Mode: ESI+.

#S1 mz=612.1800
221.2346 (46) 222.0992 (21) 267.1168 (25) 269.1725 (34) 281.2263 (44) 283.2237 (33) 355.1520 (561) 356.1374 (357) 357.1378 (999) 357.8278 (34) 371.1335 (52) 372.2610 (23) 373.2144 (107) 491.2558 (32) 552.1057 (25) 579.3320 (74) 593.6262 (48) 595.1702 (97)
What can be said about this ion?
Reads as siloxane background ion. A better scan would help confirm this. Estimated probability 0.78. Retention 35 s.

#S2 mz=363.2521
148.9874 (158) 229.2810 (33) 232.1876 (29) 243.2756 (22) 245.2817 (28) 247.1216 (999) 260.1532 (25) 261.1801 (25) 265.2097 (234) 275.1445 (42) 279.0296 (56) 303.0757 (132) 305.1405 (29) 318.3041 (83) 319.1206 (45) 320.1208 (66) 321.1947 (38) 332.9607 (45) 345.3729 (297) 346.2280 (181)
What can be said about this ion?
Tentative composition C22H35O4+. A better scan would help confirm this. Much of the strong signal is not assigned to this ion. Retention 41 s.

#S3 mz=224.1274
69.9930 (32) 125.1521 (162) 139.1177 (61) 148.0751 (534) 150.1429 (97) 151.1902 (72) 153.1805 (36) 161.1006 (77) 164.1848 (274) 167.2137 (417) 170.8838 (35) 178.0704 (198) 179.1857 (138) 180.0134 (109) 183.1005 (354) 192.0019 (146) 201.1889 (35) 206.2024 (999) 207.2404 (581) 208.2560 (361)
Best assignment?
Tentative composition C12H18NO3+. A better scan would help confirm this. Much of the strong signal is not assigned to this ion. Retention 43 s.

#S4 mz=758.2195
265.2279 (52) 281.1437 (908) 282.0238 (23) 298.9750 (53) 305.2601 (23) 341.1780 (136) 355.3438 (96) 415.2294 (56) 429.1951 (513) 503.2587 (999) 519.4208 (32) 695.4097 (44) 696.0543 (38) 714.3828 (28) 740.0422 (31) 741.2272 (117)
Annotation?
Reads as siloxane background ion. A better scan would help confirm this. Estimated probability 0.93. Retention 44 s.

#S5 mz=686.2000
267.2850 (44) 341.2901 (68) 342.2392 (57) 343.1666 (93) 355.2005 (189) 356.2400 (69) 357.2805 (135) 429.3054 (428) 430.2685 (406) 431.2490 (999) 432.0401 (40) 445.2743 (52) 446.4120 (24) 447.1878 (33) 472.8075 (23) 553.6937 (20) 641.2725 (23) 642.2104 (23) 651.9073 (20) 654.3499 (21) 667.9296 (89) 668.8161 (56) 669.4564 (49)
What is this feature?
Reads as siloxane background ion. A better scan would help confirm this. Estimated probability 0.93. Retention 50 s.

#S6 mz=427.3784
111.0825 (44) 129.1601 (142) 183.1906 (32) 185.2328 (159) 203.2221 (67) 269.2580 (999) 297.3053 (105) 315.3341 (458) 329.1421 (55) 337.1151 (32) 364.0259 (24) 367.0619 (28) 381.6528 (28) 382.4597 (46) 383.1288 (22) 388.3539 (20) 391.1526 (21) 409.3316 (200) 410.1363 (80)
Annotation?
Tentative composition C26H51O4+. A better scan would help confirm this. Much of the strong signal is not assigned to this ion. Retention 53 s.

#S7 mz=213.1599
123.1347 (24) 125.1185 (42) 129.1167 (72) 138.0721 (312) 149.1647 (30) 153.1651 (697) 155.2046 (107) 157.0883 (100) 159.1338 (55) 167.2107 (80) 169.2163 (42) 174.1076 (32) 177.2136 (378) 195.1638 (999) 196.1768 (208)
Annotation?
Composition C11H21N2O2+; not identified further. A better scan would help confirm this. Much of the strong signal is not assigned to this ion. Retention 56 s.

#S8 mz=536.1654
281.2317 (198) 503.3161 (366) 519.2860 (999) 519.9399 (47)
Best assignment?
Reads as siloxane background ion. A better scan would help confirm this. Estimated probability 0.93. Retention 68 s.

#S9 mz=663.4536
439.2029 (118)(C26H32O4P+) 495.2652 (999)(C30H40O4P+) 551.3284 (818)(C34H48O4P+) 607.3906 (258)(C38H56O4P+ (C4H8 lost)) 663.4542 (41)(C42H64O4P+ (precursor))
Best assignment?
[M+H]+ of C42H63O4P, probably Tris(2,4-di-tert-butylphenyl)phosphate, CC(C)(C)c1ccc(OP(=O)(Oc2ccc(C(C)(C)C)cc2C(C)(C)C)Oc2ccc(C(C)(C)C)cc2C(C)(C)C)c(C(C)(C)C)c1. Estimated probability 0.80. Retention 70 s.
Chance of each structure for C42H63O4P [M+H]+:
- Tris(2,4-di-tert-butylphenyl)phosphate, CC(C)(C)c1ccc(OP(=O)(Oc2ccc(C(C)(C)C)cc2C(C)(C)C)Oc2ccc(C(C)(C)C)cc2C(C)(C)C)c(C(C)(C)C)c1, p=80%
- tris(3,5-ditert-butylphenyl) phosphate, CC(C)(C)c1cc(OP(=O)(Oc2cc(C(C)(C)C)cc(C(C)(C)C)c2)Oc2cc(C(C)(C)C)cc(C(C)(C)C)c2)cc(C(C)(C)C)c1, p=4%
- other, p=16%

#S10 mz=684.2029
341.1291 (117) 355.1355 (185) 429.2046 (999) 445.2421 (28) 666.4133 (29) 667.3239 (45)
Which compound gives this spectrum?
Reads as siloxane background ion. A better scan would help confirm this. Estimated probability 0.93. Retention 72 s.

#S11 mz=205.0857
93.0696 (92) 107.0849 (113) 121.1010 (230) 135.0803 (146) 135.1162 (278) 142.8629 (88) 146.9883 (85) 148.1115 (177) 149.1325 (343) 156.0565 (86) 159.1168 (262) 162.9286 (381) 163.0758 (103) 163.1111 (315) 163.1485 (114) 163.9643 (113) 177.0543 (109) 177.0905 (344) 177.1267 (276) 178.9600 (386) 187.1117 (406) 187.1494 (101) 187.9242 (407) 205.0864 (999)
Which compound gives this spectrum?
Tentative composition C12H13O3+. May be an in-source fragment. Retention 78 s.

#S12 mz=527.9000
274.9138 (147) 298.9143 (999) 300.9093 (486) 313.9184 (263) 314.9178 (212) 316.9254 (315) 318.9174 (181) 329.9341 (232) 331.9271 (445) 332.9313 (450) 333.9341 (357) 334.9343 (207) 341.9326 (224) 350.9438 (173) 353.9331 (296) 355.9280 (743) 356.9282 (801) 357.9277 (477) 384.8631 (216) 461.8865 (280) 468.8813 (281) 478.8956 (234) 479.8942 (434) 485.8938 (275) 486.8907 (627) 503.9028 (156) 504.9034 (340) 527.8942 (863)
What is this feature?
Reads as inorganic or metal-containing ion. Estimated probability 0.80. Retention 80 s.

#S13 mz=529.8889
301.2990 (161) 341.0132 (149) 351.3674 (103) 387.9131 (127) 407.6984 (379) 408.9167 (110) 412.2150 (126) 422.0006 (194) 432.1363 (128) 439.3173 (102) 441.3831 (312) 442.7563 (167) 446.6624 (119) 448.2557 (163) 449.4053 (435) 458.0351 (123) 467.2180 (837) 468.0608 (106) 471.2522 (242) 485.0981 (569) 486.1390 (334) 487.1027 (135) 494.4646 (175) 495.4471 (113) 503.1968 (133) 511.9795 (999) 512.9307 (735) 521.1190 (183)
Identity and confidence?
Reads as inorganic or metal-containing ion. A better scan would help confirm this. Estimated probability 0.78. Retention 85 s.

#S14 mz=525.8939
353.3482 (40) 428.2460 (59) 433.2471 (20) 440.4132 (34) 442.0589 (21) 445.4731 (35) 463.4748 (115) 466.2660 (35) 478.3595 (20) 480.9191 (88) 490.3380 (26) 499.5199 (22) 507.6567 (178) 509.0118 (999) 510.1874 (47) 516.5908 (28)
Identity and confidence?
Reads as inorganic or metal-containing ion. A better scan would help confirm this. Estimated probability 0.78. Retention 87 s.

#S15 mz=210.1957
98.0964 (98)(C6H12N+) 113.1071 (64)(C6H13N2+ (C6H11N lost)) 129.1135 (37) 138.1277 (236)(C9H16N+ (C3H8N2 lost)) 148.1121 (41) 150.0914 (70) 153.1384 (999)(C9H17N2+ (C3H7N lost)) 164.1066 (120) 164.9577 (80) 167.9934 (61) 168.1052 (33) 192.1014 (59) 193.1689 (99)(C12H21N2+ (NH3 lost)) 210.1967 (256)(C12H24N3+ (precursor))
What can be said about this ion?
C12H24N3+; most likely C12H23N3 as [M+H]+. No structure assigned. A better scan would help confirm this. Estimated probability 0.78. Retention 93 s.

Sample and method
Organism or sample type: Homo sapiens
Mass spectrometer: LTQ Orbitrap Velos
Preparation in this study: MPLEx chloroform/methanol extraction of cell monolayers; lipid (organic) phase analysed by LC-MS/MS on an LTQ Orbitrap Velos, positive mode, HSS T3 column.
This injection: treatment: mock infection; method: lipidomics LC-MS/MS positive mode, HSS T3 column, LTQ Orbitrap Velos; material: primary human airway epithelial cells; time: 12 h
Data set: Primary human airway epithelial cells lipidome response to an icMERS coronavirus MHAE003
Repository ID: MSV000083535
